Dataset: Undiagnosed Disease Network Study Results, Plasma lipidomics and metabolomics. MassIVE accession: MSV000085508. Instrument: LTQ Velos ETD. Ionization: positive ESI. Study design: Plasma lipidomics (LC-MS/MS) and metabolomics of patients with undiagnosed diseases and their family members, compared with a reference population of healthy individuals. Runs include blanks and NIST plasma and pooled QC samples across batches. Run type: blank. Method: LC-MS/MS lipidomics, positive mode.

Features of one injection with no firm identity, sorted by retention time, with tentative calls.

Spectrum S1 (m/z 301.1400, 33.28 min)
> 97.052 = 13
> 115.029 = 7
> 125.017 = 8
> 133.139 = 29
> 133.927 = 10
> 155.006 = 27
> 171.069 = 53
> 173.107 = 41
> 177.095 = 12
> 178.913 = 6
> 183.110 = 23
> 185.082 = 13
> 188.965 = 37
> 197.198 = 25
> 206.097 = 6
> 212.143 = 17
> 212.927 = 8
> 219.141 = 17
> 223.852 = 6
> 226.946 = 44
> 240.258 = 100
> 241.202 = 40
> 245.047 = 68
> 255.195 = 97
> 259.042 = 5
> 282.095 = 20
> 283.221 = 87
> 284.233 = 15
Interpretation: Best ion formula, uncertain: C16H22NaO4+. A better scan would help confirm this.

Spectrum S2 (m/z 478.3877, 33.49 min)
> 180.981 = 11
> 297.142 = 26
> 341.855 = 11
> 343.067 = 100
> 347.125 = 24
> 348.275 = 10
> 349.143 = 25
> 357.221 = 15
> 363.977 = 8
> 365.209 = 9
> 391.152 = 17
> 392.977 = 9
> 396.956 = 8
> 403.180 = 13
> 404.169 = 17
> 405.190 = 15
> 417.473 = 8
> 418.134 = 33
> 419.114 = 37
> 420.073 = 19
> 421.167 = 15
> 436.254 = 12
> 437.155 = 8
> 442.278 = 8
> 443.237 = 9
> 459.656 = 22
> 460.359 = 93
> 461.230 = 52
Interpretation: Best ion formula, uncertain: C29H52NO4+. Some main peaks are unassigned, so the spectrum may be mixed.

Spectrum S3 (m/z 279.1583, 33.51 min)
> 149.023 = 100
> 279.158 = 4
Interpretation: Ion C16H23O4+, likely [M+H]+ of C16H22O4; structure open. Class: Benzene and substituted derivatives.
Assigned peaks: 279.158 C16H23O4+ (precursor) | 149.023 C8H5O3+
Candidates for C16H22O4 [M+H]+, with the chance of each: Octyl hydrogen phthalate, CCCCCCCCOC(=O)c1ccccc1C(=O)O 25% | Diisobutyl phthalate, CC(C)COC(=O)c1ccccc1C(=O)OCC(C)C 6% | Dibutyl phthalate, CCCCOC(=O)c1ccccc1C(=O)OCCCC 6% | other 63%

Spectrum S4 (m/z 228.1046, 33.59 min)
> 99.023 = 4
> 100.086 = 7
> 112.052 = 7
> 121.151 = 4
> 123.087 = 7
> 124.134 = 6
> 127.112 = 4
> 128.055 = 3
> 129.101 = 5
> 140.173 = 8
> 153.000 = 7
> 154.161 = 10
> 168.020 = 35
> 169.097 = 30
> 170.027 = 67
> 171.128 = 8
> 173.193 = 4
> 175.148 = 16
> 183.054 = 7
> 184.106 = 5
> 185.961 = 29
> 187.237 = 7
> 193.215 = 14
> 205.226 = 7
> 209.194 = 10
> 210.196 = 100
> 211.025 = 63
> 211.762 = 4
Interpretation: Best ion formula, uncertain: C11H18NO2S+. A better scan would help confirm this. Some main peaks are unassigned, so the spectrum may be mixed.

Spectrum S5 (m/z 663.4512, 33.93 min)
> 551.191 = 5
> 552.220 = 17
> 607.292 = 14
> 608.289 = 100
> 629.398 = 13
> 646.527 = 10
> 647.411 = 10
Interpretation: The ion is C42H64O4P+. A better scan would help confirm this. Some main peaks are unassigned, so the spectrum may be mixed.

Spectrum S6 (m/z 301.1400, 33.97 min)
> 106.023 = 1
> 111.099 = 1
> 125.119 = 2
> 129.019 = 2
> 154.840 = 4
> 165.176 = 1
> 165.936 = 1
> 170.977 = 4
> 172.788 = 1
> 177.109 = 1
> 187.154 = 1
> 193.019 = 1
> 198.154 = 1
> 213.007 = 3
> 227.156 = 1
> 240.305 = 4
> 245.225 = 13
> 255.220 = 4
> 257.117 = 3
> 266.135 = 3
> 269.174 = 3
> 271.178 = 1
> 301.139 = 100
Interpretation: Best ion formula, uncertain: C16H22NaO4+. A better scan would help confirm this.

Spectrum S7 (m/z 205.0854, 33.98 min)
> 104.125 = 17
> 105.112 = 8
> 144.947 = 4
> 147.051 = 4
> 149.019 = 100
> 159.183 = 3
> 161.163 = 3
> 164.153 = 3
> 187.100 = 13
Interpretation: Best ion formula, uncertain: C12H13O3+. Some main peaks are unassigned, so the spectrum may be mixed.
